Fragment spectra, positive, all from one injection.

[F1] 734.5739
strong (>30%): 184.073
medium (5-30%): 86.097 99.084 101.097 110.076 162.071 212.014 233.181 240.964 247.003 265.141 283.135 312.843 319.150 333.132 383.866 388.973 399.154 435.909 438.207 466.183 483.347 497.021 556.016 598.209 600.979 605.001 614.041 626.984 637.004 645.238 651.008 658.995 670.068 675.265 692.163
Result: Low-mass fragments fit 101.097 C6H13O+, 86.097 C5H12N+. No confident formula. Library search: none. tR 380 s.

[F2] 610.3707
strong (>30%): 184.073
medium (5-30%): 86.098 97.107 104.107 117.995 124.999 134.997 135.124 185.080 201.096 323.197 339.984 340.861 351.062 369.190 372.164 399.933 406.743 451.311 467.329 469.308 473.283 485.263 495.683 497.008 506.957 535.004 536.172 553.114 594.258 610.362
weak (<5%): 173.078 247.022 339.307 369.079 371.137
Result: Likely formula C29H56NO10P ([M+H]+, ion C29H57NO10P+). Likely class: Glycerophospholipids. (p = 0.81). tR 420 s.
Peaks:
  104.107: C5H14NO+
  184.073: C5H15NO4P+
  185.080: C9H13O4+
  247.022: C5H12O9P+
  323.197: C15H32O5P+
  467.329: C27H48O4P+
  469.308: C26H46O5P+

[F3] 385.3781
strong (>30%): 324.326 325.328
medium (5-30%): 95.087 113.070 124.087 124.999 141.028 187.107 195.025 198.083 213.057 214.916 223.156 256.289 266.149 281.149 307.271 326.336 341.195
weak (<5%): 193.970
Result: Best ion formula, uncertain: C23H49N2O2+. This scan alone may not settle the call. Much of the strong signal is not assigned to this ion. tR 460 s.

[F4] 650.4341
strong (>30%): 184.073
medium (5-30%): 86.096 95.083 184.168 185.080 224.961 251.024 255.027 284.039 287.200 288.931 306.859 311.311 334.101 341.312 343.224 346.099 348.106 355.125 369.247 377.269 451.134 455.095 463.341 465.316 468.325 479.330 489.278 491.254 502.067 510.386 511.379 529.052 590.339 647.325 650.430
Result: Likely formula C33H64NO9P ([M+H]+, ion C33H65NO9P+). This scan alone may not settle the call. (p = 0.79). tR 469 s.
Peaks:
  86.096: C5H12N+
  184.073: C5H15NO4P+
  185.080: C9H13O4+
  255.027: C7H12O8P+
  287.200: C19H27O2+
  343.224: C15H36O6P+
  468.325: C30H44O4+•
  511.379: C29H54NO4P+•

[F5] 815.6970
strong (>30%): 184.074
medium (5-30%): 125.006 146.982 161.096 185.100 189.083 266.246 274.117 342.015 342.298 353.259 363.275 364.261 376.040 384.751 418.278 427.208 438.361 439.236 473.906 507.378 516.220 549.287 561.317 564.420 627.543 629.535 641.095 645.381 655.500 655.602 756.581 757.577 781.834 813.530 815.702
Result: Likely formula C47H95N2O6P ([M+H]+, ion C47H96N2O6P+). (p = 0.74). tR 475 s.
Peaks:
  161.096: C11H13O+
  184.074: C5H15NO4P+
  266.246: C17H32NO+
  364.261: C18H39NO4P+
  507.378: C27H56O6P+
  629.535: C36H74N2O4P+
  815.702: C47H96N2O6P+ (precursor)

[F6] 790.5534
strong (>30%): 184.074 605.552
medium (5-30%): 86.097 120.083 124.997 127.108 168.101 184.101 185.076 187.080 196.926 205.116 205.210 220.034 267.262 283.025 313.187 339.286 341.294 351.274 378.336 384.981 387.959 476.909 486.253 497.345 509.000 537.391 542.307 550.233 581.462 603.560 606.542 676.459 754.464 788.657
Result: Best ion formula, uncertain: C42H81NO10P+. This scan alone may not settle the call. (p = 0.86). tR 502 s.
Peaks:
  86.097: C5H12N+
  184.074: C5H15NO4P+
  351.274: C18H39O6+
  378.336: C24H44NO2+
  497.345: C28H49O7+
  537.391: C28H58O7P+
  542.307: C24H49NO10P+
  605.552: C39H73O4+
  606.542: C38H72NO4+

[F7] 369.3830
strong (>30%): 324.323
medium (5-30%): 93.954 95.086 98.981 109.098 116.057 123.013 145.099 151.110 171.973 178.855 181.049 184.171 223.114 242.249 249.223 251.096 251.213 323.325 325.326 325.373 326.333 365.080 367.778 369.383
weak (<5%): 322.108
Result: Composition C23H49N2O+; not identified further. This scan alone may not settle the call. tR 505 s.

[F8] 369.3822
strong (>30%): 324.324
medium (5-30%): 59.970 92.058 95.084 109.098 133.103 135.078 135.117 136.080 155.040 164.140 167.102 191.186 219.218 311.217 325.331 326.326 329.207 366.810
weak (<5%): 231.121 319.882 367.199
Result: Best ion formula, uncertain: C23H49N2O+. (p = 0.61). tR 506 s.
Possible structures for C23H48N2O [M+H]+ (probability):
  39% Stearamidopropyl dimethylamine, CCCCCCCCCCCCCCCCCC(=O)NCCCN(C)C
  7% N-[3-(dimethylamino)propyl]-16-methylheptadecanamide, CC(C)CCCCCCCCCCCCCCC(=O)NCCCN(C)C
  54% other
Peaks:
  135.117: C10H15+
  324.324: C21H42NO+ (loss of C2H7N)

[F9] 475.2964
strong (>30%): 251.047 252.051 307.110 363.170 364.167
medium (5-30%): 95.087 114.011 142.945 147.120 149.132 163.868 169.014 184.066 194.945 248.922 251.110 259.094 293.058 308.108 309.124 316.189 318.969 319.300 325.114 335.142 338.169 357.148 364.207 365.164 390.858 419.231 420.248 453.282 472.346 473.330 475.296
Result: Likely formula C28H43O4P ([M+H]+, ion C28H44O4P+). Likely class: Organic phosphoric acids and derivatives. (p = 0.75). tR 519 s.
Possible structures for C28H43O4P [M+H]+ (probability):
  20% CC(C)(C)CC(C)(C)c1ccc(OP(=O)(O)Oc2ccc(C(C)(C)CC(C)(C)C)cc2)cc1
  9% bis(4-tert-butylphenyl) 2-ethylhexyl phosphate, CCCCC(CC)COP(=O)(Oc1ccc(C(C)(C)C)cc1)Oc1ccc(C(C)(C)C)cc1
  7% bis(2,4-ditert-butylphenyl) hydrogen phosphate, CC(C)(C)c1ccc(OP(=O)(O)Oc2ccc(C(C)(C)C)cc2C(C)(C)C)c(C(C)(C)C)c1
  7% bis(4-octylphenyl) hydrogen phosphate, CCCCCCCCc1ccc(OP(=O)(O)Oc2ccc(CCCCCCCC)cc2)cc1
  6% 2-hexyldecyl diphenyl phosphate, CCCCCCCCC(CCCCCC)COP(=O)(Oc1ccccc1)Oc1ccccc1
  51% other
Peaks:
  149.132: C11H17+
  251.047: C12H12O4P+
  307.110: C16H20O4P+
  309.124: C16H22O4P+
  319.300: C22H39O+
  335.142: C18H24O4P+
  363.170: C20H28O4P+
  475.296: C28H44O4P+ (precursor)

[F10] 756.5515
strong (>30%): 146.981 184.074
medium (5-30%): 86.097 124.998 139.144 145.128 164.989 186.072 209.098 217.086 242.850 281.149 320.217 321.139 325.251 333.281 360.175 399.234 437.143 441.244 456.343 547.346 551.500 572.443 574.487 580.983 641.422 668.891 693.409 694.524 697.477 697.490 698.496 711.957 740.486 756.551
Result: Likely the lipid PC 34:3 (C42H78NO8P, [M+H]+). (p = 0.74). tR 522 s.
Peaks:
  86.097: C5H12N+
  184.074: C5H15NO4P+
  217.086: C13H13O3+
  399.234: C28H31O2+
  456.343: C22H51NO6P+
  572.443: C32H63NO5P+
  697.477: C39H70O8P+ (loss of C3H9N)
  756.551: C42H79NO8P+ (precursor)

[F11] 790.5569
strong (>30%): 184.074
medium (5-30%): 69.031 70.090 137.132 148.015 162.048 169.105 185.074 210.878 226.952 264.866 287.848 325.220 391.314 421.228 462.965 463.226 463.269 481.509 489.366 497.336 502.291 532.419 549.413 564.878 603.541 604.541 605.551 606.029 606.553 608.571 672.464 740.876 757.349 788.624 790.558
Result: Best ion formula, uncertain: C42H81NO10P+. Likely class: Glycerophospholipids. (p = 0.84). tR 526 s.
Peaks:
  137.132: C10H17+
  148.015: C4H7NO3P+
  184.074: C5H15NO4P+
  502.291: C25H45NO7P+
  532.419: C29H58NO7+
  549.413: C33H57O6+
  604.541: C35H75NO4P+
  605.551: C39H73O4+
  790.558: C42H81NO10P+ (precursor)

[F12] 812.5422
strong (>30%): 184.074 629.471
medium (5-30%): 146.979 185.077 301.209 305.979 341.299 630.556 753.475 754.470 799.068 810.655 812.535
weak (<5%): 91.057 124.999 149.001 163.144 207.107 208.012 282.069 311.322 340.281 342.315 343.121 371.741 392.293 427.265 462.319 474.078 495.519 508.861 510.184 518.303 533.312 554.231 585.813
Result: Likely formula C44H78NO10P ([M+H]+, ion C44H79NO10P+). Likely class: Glycerophospholipids. (p = 0.77). tR 540 s.
Peaks:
  184.074: C5H15NO4P+
  342.315: C24H40N+
  427.265: C30H35O2+
  754.470: C40H69NO10P+ (loss of C4H10)
  812.535: C44H79NO10P+ (precursor)

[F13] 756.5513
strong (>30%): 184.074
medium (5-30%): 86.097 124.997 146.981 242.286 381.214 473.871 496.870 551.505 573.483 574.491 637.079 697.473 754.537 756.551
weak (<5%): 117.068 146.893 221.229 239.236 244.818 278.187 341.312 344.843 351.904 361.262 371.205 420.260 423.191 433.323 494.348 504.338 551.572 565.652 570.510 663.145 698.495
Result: Likely formula C42H79NO8P ([M]+, ion C42H79NO8P+). Likely class: Glycerophospholipids. (p = 0.74). tR 542 s.
Peaks:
  86.097: C5H12N+
  184.074: C5H15NO4P+
  551.505: C35H67O4+
  570.510: C34H68NO5+
  756.551: C42H79NO8P+ (precursor)

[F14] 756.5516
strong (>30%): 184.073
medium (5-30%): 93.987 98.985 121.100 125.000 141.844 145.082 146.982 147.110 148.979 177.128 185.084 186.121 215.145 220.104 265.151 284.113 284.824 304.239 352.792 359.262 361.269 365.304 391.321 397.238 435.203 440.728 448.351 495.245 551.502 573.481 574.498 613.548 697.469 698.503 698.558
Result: Likely formula C42H78NO8P ([M+H]+, ion C42H79NO8P+). Likely class: Glycerophospholipids. (p = 0.85). tR 552 s.
Peaks:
  98.985: H4O4P+
  121.100: C9H13+
  125.000: C2H6O4P+
  177.128: C12H17O+
  184.073: C5H15NO4P+
  365.304: C23H41O3+
  391.321: C25H43O3+
  397.238: C25H33O4+
  551.502: C35H67O4+

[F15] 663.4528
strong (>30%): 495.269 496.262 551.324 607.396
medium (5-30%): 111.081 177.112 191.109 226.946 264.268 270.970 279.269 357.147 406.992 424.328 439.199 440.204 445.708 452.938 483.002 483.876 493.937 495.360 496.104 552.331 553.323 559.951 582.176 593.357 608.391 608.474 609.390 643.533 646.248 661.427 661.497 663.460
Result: [M+H]+ of C42H63O4P; a weak lead is Tris(2,4-di-tert-butylphenyl)phosphate, CC(C)(C)c1ccc(OP(=O)(Oc2ccc(C(C)(C)C)cc2C(C)(C)C)Oc2ccc(C(C)(C)C)cc2C(C)(C)C)c(C(C)(C)C)c1 or something close to it. tR 569 s.

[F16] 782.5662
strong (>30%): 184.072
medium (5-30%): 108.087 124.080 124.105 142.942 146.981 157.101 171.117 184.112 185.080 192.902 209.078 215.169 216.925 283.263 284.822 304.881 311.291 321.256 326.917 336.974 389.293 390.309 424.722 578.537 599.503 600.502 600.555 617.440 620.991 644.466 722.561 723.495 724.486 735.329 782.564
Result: Likely formula C44H80NO8P ([M+H]+, ion C44H81NO8P+). Likely class: Glycerophospholipids. (p = 0.90). tR 572 s.
Peaks:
  157.101: C12H13+
  171.117: C13H15+
  184.072: C9H12O4+•
  184.112: C13H14N+
  185.080: C9H13O4+
  283.263: C18H35O2+
  389.293: C24H39NO3+•
  599.503: C39H67O4+
  600.502: C38H66NO4+
  600.555: C36H74NO5+
  644.466: C35H67NO7P+
  723.495: C41H72O8P+ (loss of C3H9N)
  782.564: C44H81NO8P+ (precursor)

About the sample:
Organism: Mus musculus
Instrument: maXis
Extract: ethanol-water (9:1)
Genotype: germ free
Sex: female
Health: healthy
Method: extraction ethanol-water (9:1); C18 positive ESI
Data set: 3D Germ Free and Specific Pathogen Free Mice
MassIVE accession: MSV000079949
